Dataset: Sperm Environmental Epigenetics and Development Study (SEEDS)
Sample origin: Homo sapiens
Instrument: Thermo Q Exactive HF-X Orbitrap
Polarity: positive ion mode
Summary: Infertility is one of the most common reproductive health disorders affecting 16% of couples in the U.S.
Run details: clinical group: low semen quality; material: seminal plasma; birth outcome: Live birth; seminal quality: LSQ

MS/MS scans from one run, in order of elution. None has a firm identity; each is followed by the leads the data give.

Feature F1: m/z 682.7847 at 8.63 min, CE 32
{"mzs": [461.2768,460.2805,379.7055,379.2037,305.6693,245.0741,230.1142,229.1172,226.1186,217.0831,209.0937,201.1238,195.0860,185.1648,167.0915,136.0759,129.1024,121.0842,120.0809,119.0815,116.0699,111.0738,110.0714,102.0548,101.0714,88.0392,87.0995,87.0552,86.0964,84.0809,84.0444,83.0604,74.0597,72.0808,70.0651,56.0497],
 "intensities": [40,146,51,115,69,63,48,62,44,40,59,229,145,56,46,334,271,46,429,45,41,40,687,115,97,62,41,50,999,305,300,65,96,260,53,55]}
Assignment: Fragments with one fitting formula: 136.0759 C8H10NO+, 129.1024 C6H13N2O+, 120.0809 C8H10N+, 110.0714 C5H8N3+, 102.0548 C4H8NO2+, 101.0714 C4H9N2O+, 88.0392 C3H6NO2+, 86.0964 C5H12N+, 84.0809 C5H10N+, 84.0444 C4H6NO+, 83.0604 C4H7N2+, 74.0597 C3H8NO+, 72.0808 C4H10N+, 70.0651 C4H8N+, 56.0497 C3H6N+. Often a marker: 136.0759 (tyrosine immonium), 120.0809 (phenylalanine immonium), 110.0714 (histidine immonium); isomers are possible. No formula scored well. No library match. The spectrum may be mixed.

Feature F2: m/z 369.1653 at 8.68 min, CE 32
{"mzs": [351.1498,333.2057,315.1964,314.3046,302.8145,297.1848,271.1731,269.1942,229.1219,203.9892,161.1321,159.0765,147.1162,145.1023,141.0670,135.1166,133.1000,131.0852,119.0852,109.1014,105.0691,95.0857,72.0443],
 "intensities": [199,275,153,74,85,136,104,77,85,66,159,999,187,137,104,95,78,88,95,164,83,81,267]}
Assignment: Fragments with one fitting formula: 161.1321 C12H17+, 159.0765 C6H11N2O3+, 135.1166 C10H15+, 131.0852 C10H11+, 119.0852 C9H11+, 109.1014 C8H13+, 95.0857 C7H11+, 72.0443 C3H6NO+. Ranked ion formulas (unconfirmed): C17H25N2O7+ (49% of fragment height). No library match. The spectrum may be mixed.

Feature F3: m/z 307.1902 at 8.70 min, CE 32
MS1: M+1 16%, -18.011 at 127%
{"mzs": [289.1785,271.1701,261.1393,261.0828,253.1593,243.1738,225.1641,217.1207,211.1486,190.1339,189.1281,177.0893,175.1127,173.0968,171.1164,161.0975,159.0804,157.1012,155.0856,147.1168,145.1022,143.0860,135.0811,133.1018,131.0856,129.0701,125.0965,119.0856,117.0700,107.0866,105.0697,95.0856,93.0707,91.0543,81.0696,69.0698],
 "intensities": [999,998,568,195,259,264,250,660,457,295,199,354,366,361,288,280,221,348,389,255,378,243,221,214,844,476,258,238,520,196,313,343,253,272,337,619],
 "label": ["","C18H23O2+ (loss of 2 H2O)","","","C18H21O+ (loss of 3 H2O)","C17H23O+ (loss of CH2O2 + H2O)","C17H21+ (loss of CH6O4)","","C16H19+ (loss of C2H8O4)","","C13H17O+","","C12H15O+","C12H13O+","C13H15+","","C11H11O+","C12H13+","C12H11+","C11H15+","C11H13+","C11H11+","C9H11O+","C10H13+","C10H11+","C10H9+","C8H13O+","C9H11+","C9H9+","C8H11+","C8H9+","C7H11+","C7H9+","C7H7+","C6H9+","C5H9+"]}
Assignment: Ion formula C18H27O4+; adduct and structure open. (p = 0.99)

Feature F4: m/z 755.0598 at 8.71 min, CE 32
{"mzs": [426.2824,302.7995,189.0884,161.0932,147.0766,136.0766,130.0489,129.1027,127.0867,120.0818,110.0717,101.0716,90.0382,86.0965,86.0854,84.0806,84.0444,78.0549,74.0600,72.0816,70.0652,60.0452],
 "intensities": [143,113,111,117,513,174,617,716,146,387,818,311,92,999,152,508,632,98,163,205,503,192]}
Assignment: Fragments with one fitting formula: 147.0766 C5H11N2O3+, 129.1027 C6H13N2O+, 127.0867 C6H11N2O+, 110.0717 C5H8N3+, 101.0716 C4H9N2O+, 86.0965 C5H12N+, 84.0806 C5H10N+, 84.0444 C4H6NO+, 78.0549 C2H8NO2+, 74.0600 C3H8NO+, 70.0652 C4H8N+. Often a marker: 110.0717 (histidine immonium), 86.0965 (leucine or isoleucine immonium), 84.0806 (lysine or pipecolate immonium); isomers are possible. No formula scored well. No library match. The spectrum may be mixed.

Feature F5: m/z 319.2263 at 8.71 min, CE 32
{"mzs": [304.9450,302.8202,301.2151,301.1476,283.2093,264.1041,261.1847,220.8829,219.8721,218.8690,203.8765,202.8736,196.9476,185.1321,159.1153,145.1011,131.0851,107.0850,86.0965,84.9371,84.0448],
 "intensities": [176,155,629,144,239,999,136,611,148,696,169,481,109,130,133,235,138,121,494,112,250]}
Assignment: Precursor loses H2O to 301.2151. Fragments with one fitting formula: 145.1011 C11H13+, 131.0851 C10H11+, 86.0965 C5H12N+, 84.0448 C4H6NO+. Often a marker: 86.0965 (leucine or isoleucine immonium), 84.0448 (glutamate or glutamine fragment); isomers are possible. No formula scored well. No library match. The spectrum may be mixed.

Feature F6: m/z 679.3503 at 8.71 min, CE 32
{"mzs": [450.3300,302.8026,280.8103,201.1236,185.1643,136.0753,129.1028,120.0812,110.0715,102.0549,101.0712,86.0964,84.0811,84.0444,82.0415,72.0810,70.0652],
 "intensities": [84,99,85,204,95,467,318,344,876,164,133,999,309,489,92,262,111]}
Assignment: Fragments with one fitting formula: 129.1028 C6H13N2O+, 120.0812 C8H10N+, 110.0715 C5H8N3+, 102.0549 C4H8NO2+, 101.0712 C4H9N2O+, 86.0964 C5H12N+, 84.0811 C5H10N+, 84.0444 C4H6NO+, 72.0810 C4H10N+, 70.0652 C4H8N+. Often a marker: 120.0812 (phenylalanine immonium), 110.0715 (histidine immonium), 86.0964 (leucine or isoleucine immonium); isomers are possible. No formula scored well. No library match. The spectrum may be mixed.

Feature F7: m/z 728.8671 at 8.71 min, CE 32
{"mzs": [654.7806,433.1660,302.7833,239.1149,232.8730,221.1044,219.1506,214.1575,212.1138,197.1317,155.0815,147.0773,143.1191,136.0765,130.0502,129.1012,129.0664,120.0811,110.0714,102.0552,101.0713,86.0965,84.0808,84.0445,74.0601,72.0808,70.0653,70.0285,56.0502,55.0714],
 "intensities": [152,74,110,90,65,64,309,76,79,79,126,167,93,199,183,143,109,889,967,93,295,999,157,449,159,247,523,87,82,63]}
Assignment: Fragments with one fitting formula: 155.0815 C7H11N2O2+, 130.0502 C5H8NO3+, 129.0664 C5H9N2O2+, 120.0811 C8H10N+, 110.0714 C5H8N3+, 102.0552 C4H8NO2+, 101.0713 C4H9N2O+, 86.0965 C5H12N+, 84.0808 C5H10N+, 84.0445 C4H6NO+, 74.0601 C3H8NO+, 72.0808 C4H10N+, 70.0653 C4H8N+, 70.0285 C3H4NO+. Often a marker: 120.0811 (phenylalanine immonium), 110.0714 (histidine immonium), 86.0965 (leucine or isoleucine immonium); isomers are possible. No formula scored well. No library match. The spectrum may be mixed.

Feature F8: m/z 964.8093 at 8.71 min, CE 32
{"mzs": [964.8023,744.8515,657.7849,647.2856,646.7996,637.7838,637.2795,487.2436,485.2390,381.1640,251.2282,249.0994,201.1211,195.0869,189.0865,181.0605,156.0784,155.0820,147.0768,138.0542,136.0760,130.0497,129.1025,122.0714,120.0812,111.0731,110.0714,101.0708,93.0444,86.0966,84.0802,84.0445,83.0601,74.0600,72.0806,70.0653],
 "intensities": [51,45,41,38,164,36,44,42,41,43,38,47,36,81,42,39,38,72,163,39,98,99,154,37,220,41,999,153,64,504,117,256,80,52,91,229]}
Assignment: Fragments with one fitting formula: 155.0820 C7H11N2O2+, 147.0768 C5H11N2O3+, 136.0760 C8H10NO+, 130.0497 C5H8NO3+, 129.1025 C6H13N2O+, 120.0812 C8H10N+, 110.0714 C5H8N3+, 101.0708 C4H9N2O+, 93.0444 C5H5N2+, 86.0966 C5H12N+, 84.0445 C4H6NO+, 83.0601 C4H7N2+, 74.0600 C3H8NO+, 72.0806 C4H10N+, 70.0653 C4H8N+. Often a marker: 120.0812 (phenylalanine immonium), 110.0714 (histidine immonium), 86.0966 (leucine or isoleucine immonium); isomers are possible. No formula scored well. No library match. The spectrum may be mixed.

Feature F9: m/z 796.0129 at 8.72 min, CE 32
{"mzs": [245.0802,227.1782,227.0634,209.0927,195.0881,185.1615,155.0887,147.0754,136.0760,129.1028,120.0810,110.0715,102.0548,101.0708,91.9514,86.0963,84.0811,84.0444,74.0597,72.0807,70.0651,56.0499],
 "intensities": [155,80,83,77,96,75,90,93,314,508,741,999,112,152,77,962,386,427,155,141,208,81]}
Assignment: Fragments with one fitting formula: 136.0760 C8H10NO+, 129.1028 C6H13N2O+, 120.0810 C8H10N+, 110.0715 C5H8N3+, 102.0548 C4H8NO2+, 101.0708 C4H9N2O+, 86.0963 C5H12N+, 84.0811 C5H10N+, 84.0444 C4H6NO+, 74.0597 C3H8NO+, 72.0807 C4H10N+, 70.0651 C4H8N+, 56.0499 C3H6N+. Often a marker: 136.0760 (tyrosine immonium), 120.0810 (phenylalanine immonium), 110.0715 (histidine immonium); isomers are possible. No formula scored well. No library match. The spectrum may be mixed.

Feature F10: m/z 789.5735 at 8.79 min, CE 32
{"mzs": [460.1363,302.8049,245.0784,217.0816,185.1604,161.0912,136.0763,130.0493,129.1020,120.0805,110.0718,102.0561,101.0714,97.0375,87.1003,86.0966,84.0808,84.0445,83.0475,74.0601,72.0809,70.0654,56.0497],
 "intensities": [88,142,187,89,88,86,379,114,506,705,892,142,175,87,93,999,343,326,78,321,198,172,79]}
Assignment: Fragments with one fitting formula: 136.0763 C8H10NO+, 129.1020 C6H13N2O+, 120.0805 C8H10N+, 101.0714 C4H9N2O+, 86.0966 C5H12N+, 84.0808 C5H10N+, 84.0445 C4H6NO+, 74.0601 C3H8NO+, 72.0809 C4H10N+, 70.0654 C4H8N+, 56.0497 C3H6N+. Often a marker: 136.0763 (tyrosine immonium), 120.0805 (phenylalanine immonium), 86.0966 (leucine or isoleucine immonium); isomers are possible. No formula scored well. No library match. The spectrum may be mixed.

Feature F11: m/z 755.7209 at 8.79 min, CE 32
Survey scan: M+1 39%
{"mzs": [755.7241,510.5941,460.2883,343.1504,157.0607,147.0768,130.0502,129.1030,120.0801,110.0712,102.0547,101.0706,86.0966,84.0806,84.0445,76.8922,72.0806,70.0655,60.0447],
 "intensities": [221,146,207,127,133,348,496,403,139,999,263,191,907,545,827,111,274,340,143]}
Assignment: Fragments with one fitting formula: 157.0607 C6H9N2O3+, 147.0768 C5H11N2O3+, 130.0502 C5H8NO3+, 129.1030 C6H13N2O+, 110.0712 C5H8N3+, 102.0547 C4H8NO2+, 101.0706 C4H9N2O+, 86.0966 C5H12N+, 84.0806 C5H10N+, 84.0445 C4H6NO+, 72.0806 C4H10N+, 70.0655 C4H8N+, 60.0447 C2H6NO+. Often a marker: 110.0712 (histidine immonium), 86.0966 (leucine or isoleucine immonium), 84.0806 (lysine or pipecolate immonium); isomers are possible. No formula scored well. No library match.

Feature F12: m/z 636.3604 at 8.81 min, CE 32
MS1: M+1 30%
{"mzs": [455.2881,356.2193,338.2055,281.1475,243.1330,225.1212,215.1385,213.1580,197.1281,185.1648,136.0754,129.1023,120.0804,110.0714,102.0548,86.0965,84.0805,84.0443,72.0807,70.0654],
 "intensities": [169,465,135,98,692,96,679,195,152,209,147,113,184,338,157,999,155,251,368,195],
 "label": ["","C17H30N3O5+","","","C9H17N5O3+•","","C10H19N2O3+","","C10H17N2O2+","C10H21N2O+","C8H10NO+","C6H13N2O+","C8H10N+","C5H8N3+","C4H8NO2+","C5H12N+","C5H10N+","C4H6NO+","C4H10N+","C4H8N+"]}
Assignment: C31H50N5O9+; most likely C31H49N5O9 as [M+H]+. No structure assigned. (p = 0.71).
Structure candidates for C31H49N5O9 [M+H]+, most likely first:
- CCC(C)C(NC(=O)C(CCC(=O)O)NC(=O)C(N)C(C)C)C(=O)NC(CC(C)C)C(=O)NC(Cc1ccc(O)cc1)C(=O)O, p=3%
- CC(C)CC(NC(=O)C(N)CCC(=O)O)C(=O)NC(C(=O)NC(CC(C)C)C(=O)NC(Cc1ccc(O)cc1)C(=O)O)C(C)C (in silico), p=3%
- CC(C)CC(N)C(=O)NC(C(=O)NC(CC(C)C)C(=O)NC(CCC(=O)O)C(=O)NC(Cc1ccc(O)cc1)C(=O)O)C(C)C (in silico), p=3%
- CCC(C)C(NC(=O)C(N)C(C)C)C(=O)NC(C(=O)NC(CCC(=O)O)C(=O)NC(Cc1ccc(O)cc1)C(=O)O)C(C)CC (in silico), p=3%
- other, p=88%

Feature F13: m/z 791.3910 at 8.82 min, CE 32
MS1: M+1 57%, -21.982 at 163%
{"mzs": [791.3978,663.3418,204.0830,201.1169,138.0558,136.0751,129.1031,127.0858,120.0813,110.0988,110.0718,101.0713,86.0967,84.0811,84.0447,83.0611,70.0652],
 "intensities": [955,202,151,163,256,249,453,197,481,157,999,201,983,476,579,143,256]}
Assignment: Fragments with one fitting formula: 120.0813 C8H10N+, 110.0718 C5H8N3+, 101.0713 C4H9N2O+, 86.0967 C5H12N+, 84.0811 C5H10N+, 84.0447 C4H6NO+, 70.0652 C4H8N+. Often a marker: 120.0813 (phenylalanine immonium), 110.0718 (histidine immonium), 86.0967 (leucine or isoleucine immonium); isomers are possible. No formula scored well. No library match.

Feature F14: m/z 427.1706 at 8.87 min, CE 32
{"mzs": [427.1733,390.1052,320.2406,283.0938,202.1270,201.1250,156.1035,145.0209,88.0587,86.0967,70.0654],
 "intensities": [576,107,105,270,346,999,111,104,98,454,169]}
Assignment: Fragments with one fitting formula: 86.0967 C5H12N+, 70.0654 C4H8N+. Often a marker: 86.0967 (leucine or isoleucine immonium), 70.0654 (proline immonium); isomers are possible. No formula scored well. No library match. The spectrum may be mixed.

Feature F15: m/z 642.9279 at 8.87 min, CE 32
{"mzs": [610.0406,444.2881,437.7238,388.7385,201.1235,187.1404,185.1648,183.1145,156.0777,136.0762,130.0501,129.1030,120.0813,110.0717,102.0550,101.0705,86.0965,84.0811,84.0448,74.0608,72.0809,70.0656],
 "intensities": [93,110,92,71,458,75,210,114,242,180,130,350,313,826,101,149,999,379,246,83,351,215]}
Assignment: Fragments with one fitting formula: 136.0762 C8H10NO+, 130.0501 C5H8NO3+, 120.0813 C8H10N+, 110.0717 C5H8N3+, 102.0550 C4H8NO2+, 101.0705 C4H9N2O+, 86.0965 C5H12N+, 84.0811 C5H10N+, 84.0448 C4H6NO+, 72.0809 C4H10N+, 70.0656 C4H8N+. Often a marker: 136.0762 (tyrosine immonium), 120.0813 (phenylalanine immonium), 110.0717 (histidine immonium); isomers are possible. No formula scored well. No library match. The spectrum may be mixed.

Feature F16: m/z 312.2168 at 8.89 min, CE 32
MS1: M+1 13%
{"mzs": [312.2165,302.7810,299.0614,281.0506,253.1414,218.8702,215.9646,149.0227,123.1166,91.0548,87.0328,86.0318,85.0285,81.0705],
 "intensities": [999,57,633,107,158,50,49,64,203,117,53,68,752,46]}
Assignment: Fragments with one fitting formula: 123.1166 C9H15+, 91.0548 C7H7+, 85.0285 C4H5O2+, 81.0705 C6H9+. Often a marker: 91.0548 (benzyl or tropylium); isomers are possible. No formula scored well. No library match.
